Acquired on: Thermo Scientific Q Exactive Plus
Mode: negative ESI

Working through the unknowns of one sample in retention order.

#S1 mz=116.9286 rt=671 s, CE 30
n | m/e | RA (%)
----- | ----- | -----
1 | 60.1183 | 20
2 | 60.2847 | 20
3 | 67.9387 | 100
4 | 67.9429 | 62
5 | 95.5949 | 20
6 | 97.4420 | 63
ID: Likely inorganic or metal-containing ion. This scan alone may not settle the call. Estimated probability 0.76.

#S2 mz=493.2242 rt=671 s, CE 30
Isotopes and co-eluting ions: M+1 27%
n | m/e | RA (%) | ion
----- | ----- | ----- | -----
1 | 67.8827 | 7 | 
2 | 96.9600 | 63 | HO4S-
3 | 493.2239 | 100 | C24H38NaO7S- (precursor)
ID: [M+Na-2H]- of C24H40O7S; a weak lead is Ursodeoxycholic acid 3-sulfate, CC(CCC(=O)O)C1CCC2C3C(O)CC4CC(OS(=O)(=O)O)CCC4(C)C3CCC12C or something close to it. Likely class: Steroids and steroid derivatives. Another ion of the same compound would help confirm this. Estimated probability 0.64.

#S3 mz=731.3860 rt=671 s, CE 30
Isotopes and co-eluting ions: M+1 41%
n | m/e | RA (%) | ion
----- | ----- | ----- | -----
1 | 59.0138 | 6 | C2H3O2-
2 | 71.0139 | 3 | C3H3O2-
3 | 89.0244 | 3 | C3H5O3-
4 | 101.0247 | 5 | C4H5O3-
5 | 149.9737 | 3 | 
6 | 199.2491 | 3 | 
7 | 232.9539 | 3 | 
8 | 305.3555 | 3 | 
9 | 323.9992 | 3 | 
10 | 407.1877 | 3 | 
11 | 419.3265 | 4 | 
12 | 471.2470 | 3 | 
13 | 569.3339 | 9 | C30H49O10-
14 | 731.3856 | 100 | C36H59O15- (precursor)
ID: Best ion formula, uncertain: C36H59O15-. Estimated probability 0.79.

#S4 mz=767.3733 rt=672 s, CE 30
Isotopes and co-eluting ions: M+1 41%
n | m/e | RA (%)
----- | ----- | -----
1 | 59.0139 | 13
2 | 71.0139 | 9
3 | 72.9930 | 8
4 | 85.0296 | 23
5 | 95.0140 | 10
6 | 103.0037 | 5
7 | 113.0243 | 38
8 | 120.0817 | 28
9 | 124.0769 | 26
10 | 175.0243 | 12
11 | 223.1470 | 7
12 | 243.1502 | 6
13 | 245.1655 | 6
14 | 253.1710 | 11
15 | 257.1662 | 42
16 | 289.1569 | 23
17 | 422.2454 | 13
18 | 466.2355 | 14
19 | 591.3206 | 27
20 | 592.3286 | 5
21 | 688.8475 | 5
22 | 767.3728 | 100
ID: No confident match or formula.

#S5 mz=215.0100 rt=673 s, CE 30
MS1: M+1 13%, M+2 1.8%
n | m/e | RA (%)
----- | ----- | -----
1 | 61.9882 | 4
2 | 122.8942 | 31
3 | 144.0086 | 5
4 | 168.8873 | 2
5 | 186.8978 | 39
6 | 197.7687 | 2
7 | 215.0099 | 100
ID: Likely inorganic or metal-containing ion. Estimated probability 0.80.

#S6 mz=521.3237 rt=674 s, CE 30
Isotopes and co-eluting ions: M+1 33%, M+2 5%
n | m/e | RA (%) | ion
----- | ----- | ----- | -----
1 | 57.9274 | 5 | 
2 | 74.0248 | 10 | C2H4NO2-
3 | 87.0563 | 11 | C3H7N2O-
4 | 131.0464 | 3 | C4H7N2O3-
5 | 224.1723 | 1 | 
6 | 246.1910 | 1 | 
7 | 278.7303 | 1 | 
8 | 353.2507 | 2 | 
9 | 371.2616 | 1 | 
10 | 402.3031 | 2 | 
11 | 446.2897 | 2 | C26H40NO5- (C2H5NO2 lost)
12 | 477.3356 | 4 | 
13 | 521.3235 | 100 | C28H45N2O7- (precursor)
ID: Likely CC(CCC(=O)NCC(=O)NCC(=O)O)C1CCC2C3C(O)CC4CC(O)CCC4(C)C3CC(O)C12C or a close isomer (C28H46N2O7, [M-H]-). Estimated probability 0.78.
Structure candidates for C28H46N2O7 [M-H]-, most likely first: CC(CCC(=O)NCC(=O)NCC(=O)O)C1CCC2C3C(O)CC4CC(O)CCC4(C)C3CC(O)C12C 0.13; not listed 0.87

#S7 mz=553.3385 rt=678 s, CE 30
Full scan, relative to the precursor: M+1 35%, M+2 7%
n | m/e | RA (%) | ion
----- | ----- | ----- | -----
1 | 59.0139 | 3 | C2H3O2-
2 | 71.0138 | 2 | C3H3O2-
3 | 83.0140 | 1 | C4H3O2-
4 | 85.0294 | 1 | C4H5O2-
5 | 89.0245 | 1 | C3H5O3-
6 | 101.0242 | 3 | C4H5O3-
7 | 113.0244 | 1 | C5H5O3-
8 | 373.2756 | 1 | C24H37O3-
9 | 391.2851 | 10 | C24H39O4-
10 | 392.2875 | 1 | 
11 | 409.2960 | 1 | C24H41O5-
12 | 535.3284 | 1 | C30H47O8- (H2O lost)
13 | 553.3384 | 100 | C30H49O9- (precursor)
ID: [M-H]- of C30H50O9; a weak lead is CC(CCC(=O)O)C1CCC2C3CCC4CC(OC5OC(CO)C(O)C(O)C5O)CCC4(C)C3CC(O)C12C or something close to it. Estimated probability 0.51.
Structure candidates for C30H50O9 [M-H]-, most likely first: CC(CCC(=O)O)C1CCC2C3CCC4CC(OC5OC(CO)C(O)C(O)C5O)CCC4(C)C3CC(O)C12C 0.13; CC(CCC(=O)O)C1CCC2C3CC(OC4OC(CO)C(O)C(O)C4O)C4CC(O)CCC4(C)C3CCC12C 0.13; chenodeoxycholic acid-3-O-glucoside, CC(CCC(=O)O)C1CCC2C3C(O)CC4CC(OC5OC(CO)C(O)C(O)C5O)CCC4(C)C3CCC12C 0.09; not listed 0.65

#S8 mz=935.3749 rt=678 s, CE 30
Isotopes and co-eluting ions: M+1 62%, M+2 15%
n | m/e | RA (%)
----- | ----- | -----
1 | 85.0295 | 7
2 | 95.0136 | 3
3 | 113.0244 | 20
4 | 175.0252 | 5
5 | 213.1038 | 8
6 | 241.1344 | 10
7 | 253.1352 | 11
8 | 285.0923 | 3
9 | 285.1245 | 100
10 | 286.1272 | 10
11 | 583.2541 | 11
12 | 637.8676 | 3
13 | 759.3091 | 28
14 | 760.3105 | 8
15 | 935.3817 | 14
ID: No confident match or formula.

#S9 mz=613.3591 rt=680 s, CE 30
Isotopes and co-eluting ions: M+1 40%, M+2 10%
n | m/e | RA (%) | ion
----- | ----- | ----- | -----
1 | 57.0345 | 1 | C3H5O-
2 | 59.0137 | 1 | C2H3O2-
3 | 71.0137 | 4 | C3H3O2-
4 | 72.9930 | 1 | C2HO3-
5 | 75.0087 | 12 | C2H3O3-
6 | 85.0294 | 8 | C4H5O2-
7 | 87.0087 | 1 | C3H3O3-
8 | 95.0135 | 1 | C5H3O2-
9 | 99.0087 | 1 | C4H3O3-
10 | 113.0243 | 7 | C5H5O3-
11 | 595.3487 | 1 | C32H51O10- (H2O lost)
12 | 613.3589 | 100 | C32H53O11- (precursor)
ID: Ion C32H53O11-, likely [M-H]- of C32H54O11; structure open. Estimated probability 0.88.

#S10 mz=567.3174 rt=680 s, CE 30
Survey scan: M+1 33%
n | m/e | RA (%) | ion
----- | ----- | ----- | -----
1 | 54.0309 | 1 | 
2 | 59.0137 | 2 | C2H3O2-
3 | 63.0381 | 5 | 
4 | 67.9906 | 7 | C3O2-•
5 | 71.0136 | 3 | C3H3O2-
6 | 72.9928 | 1 | C2HO3-
7 | 75.0086 | 11 | C2H3O3-
8 | 81.0993 | 1 | 
9 | 85.0295 | 6 | C4H5O2-
10 | 89.0243 | 1 | C3H5O3-
11 | 95.0133 | 1 | C5H3O2-
12 | 101.0245 | 1 | C4H5O3-
13 | 113.0243 | 8 | C5H5O3-
14 | 176.8629 | 1 | 
15 | 309.1321 | 1 | 
16 | 387.2557 | 2 | 
17 | 391.2879 | 5 | 
18 | 405.2671 | 1 | 
19 | 505.3147 | 2 | 
20 | 567.3172 | 100 | C30H47O10- (precursor)
ID: Best ion formula, uncertain: C30H47O10-. Estimated probability 0.74.
Structure candidates for C30H48O10 [M-H]-, most likely first: deoxycholoyl-24-O-(beta-glucuronate), CC(CCC(=O)OC1OC(C(=O)O)C(O)C(O)C1O)C1CCC2C3CCC4CC(O)CCC4(C)C3CC(O)C12C 0.20; chenodeoxycholoyl-24-O-(beta-glucuronate), CC(CCC(=O)OC1OC(C(=O)O)C(O)C(O)C1O)C1CCC2C3C(O)CC4CC(O)CCC4(C)C3CCC12C 0.17; deoxycholic acid 3-glucuronide, CC(CCC(=O)O)C1CCC2C3CCC4CC(OC5OC(C(=O)O)C(O)C(O)C5O)CCC4(C)C3CC(O)C12C 0.03; not listed 0.60

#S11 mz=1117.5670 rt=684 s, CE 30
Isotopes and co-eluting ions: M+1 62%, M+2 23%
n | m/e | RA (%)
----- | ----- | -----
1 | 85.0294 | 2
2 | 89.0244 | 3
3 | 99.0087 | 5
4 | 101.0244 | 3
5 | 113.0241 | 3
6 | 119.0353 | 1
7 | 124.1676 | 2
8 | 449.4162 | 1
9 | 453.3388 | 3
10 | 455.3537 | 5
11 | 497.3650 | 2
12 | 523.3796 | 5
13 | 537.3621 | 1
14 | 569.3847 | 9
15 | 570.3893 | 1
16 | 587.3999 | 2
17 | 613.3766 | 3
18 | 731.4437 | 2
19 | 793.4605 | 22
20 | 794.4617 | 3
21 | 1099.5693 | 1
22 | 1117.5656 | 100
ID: Mass differences fit C12H20O10 to 793.4605.

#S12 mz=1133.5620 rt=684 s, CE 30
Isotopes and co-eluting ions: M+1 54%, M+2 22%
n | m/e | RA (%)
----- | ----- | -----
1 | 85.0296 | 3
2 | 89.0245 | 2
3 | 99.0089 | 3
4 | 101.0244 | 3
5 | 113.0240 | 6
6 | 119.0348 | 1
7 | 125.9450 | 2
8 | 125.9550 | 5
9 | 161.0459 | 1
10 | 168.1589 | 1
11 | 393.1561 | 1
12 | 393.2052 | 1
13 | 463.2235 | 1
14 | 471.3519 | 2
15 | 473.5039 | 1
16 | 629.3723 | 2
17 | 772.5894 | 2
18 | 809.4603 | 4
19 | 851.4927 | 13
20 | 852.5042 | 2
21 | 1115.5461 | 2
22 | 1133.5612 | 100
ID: Unknown.

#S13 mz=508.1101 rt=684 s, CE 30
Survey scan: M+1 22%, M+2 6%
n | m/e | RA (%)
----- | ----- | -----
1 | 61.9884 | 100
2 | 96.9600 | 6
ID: Unassigned.

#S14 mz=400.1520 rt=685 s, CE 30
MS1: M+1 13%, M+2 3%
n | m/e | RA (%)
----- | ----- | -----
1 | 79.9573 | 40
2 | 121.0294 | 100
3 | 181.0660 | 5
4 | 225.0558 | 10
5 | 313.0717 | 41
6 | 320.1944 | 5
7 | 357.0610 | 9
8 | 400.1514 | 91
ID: Ion C19H27O7S-, likely [M-H]- of C19H28O7S; structure open. Likely class: Benzopyrans. What was isolated is the M+1 isotope of that ion. Estimated probability 0.92.

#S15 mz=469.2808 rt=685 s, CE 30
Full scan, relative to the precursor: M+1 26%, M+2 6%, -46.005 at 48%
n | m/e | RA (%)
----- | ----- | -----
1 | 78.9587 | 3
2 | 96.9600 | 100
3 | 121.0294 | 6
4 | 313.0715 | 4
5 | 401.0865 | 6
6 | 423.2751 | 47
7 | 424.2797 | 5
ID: Best ion formula, uncertain: C25H41O8-.

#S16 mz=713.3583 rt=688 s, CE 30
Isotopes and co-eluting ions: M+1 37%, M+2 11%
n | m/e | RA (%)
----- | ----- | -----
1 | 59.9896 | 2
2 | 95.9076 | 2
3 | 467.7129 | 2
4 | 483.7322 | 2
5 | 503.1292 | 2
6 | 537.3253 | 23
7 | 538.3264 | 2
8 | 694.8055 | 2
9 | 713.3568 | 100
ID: Mass differences fit C6H8O6 to 537.3253. Tentative formulas, best first: C38H54N2O9P-, score 0.10.

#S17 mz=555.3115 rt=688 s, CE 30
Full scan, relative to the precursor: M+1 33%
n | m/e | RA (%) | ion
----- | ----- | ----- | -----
1 | 79.9575 | 1 | 
2 | 106.9809 | 1 | C2H3O3S-
3 | 124.0072 | 19 | C2H6NO3S-
4 | 149.0613 | 1 | C9H9O2-
5 | 310.3493 | 1 | 
6 | 351.3145 | 1 | 
7 | 368.2773 | 1 | 
8 | 400.1562 | 1 | 
9 | 468.3242 | 1 | 
10 | 476.2966 | 1 | 
11 | 545.7290 | 1 | 
12 | 555.3109 | 100 | C28H47N2O7S- (precursor)
ID: [M-H]- of C28H48N2O7S; a weak lead is CC(CCC(=O)NCC(=O)NCCS(=O)(=O)O)C1CCC2C3CCC4CC(O)CCC4(C)C3CC(O)C12C or something close to it. Estimated probability 0.61.
Structure candidates for C28H48N2O7S [M-H]-, most likely first: CC(CCC(=O)NCC(=O)NCCS(=O)(=O)O)C1CCC2C3CCC4CC(O)CCC4(C)C3CC(O)C12C 0.32; not listed 0.68

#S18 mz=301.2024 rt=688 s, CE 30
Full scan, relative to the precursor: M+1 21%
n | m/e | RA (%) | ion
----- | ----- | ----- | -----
1 | 60.9169 | 2 | 
2 | 96.9600 | 4 | 
3 | 139.8186 | 2 | 
4 | 141.8683 | 2 | 
5 | 146.0387 | 2 | 
6 | 160.9732 | 2 | 
7 | 191.2324 | 3 | 
8 | 221.1907 | 20 | C15H25O- (CH4O4 lost)
9 | 239.2032 | 3 | 
10 | 265.1807 | 15 | C16H25O3- (2 H2O lost)
11 | 283.1915 | 20 | C16H27O4- (H2O lost)
12 | 301.2019 | 100 | C16H29O5- (precursor)
ID: [M-H]- of C16H30O5; a weak lead is xi-8-Hydroxyhexadecanedioic acid, O=C(O)CCCCCCCC(O)CCCCCCC(=O)O or something close to it. Likely class: Fatty Acyls. Estimated probability 0.51.
Structure candidates for C16H30O5 [M-H]-, most likely first: xi-8-Hydroxyhexadecanedioic acid, O=C(O)CCCCCCCC(O)CCCCCCC(=O)O 0.34; xi-7-Hydroxyhexadecanedioic acid, O=C(O)CCCCCCCCC(O)CCCCCC(=O)O 0.08; 5-hydroxyhexadecanedioic acid, O=C(O)CCCCCCCCCCC(O)CCCC(=O)O 0.05; not listed 0.53

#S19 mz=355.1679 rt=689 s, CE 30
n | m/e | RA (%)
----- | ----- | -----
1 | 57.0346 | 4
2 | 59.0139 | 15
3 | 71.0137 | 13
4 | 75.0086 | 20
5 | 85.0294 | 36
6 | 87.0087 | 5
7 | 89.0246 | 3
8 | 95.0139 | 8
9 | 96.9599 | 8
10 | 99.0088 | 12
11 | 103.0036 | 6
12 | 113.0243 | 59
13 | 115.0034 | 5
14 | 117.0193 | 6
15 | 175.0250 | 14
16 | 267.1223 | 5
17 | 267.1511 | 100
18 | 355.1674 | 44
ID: Tentative formulas, best first: C18H28O5P-, score 0.11.

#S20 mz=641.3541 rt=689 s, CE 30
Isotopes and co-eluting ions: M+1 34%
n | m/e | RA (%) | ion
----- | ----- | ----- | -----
1 | 67.8799 | 8 | 
2 | 71.0137 | 3 | C3H3O2-
3 | 73.0294 | 17 | C3H5O2-
4 | 75.0087 | 7 | C2H3O3-
5 | 85.0293 | 3 | C4H5O2-
6 | 88.8874 | 1 | 
7 | 99.0090 | 1 | C4H3O3-
8 | 106.9070 | 1 | 
9 | 108.0214 | 1 | 
10 | 113.0245 | 4 | C5H5O3-
11 | 139.9990 | 1 | 
12 | 360.3009 | 1 | 
13 | 375.6891 | 1 | 
14 | 452.3954 | 1 | 
15 | 465.3211 | 2 | C27H45O6-
16 | 465.9207 | 1 | 
17 | 567.3161 | 5 | C30H47O10- (C3H6O2 lost)
18 | 579.3597 | 1 | 
19 | 641.3541 | 100 | C33H53O12- (precursor)
ID: Best ion formula, uncertain: C33H53O12-. Estimated probability 0.65.

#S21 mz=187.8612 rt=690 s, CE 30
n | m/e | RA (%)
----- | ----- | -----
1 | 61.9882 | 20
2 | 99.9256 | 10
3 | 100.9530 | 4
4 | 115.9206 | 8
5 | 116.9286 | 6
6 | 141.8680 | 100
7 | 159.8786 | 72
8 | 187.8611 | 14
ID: Likely inorganic or metal-containing ion. Estimated probability 0.80.

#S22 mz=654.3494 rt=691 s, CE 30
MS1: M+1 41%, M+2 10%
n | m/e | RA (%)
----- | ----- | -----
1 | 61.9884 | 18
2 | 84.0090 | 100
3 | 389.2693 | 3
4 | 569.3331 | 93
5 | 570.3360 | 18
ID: Tentative formulas, best first: C37H52NO7S-, score 0.10.
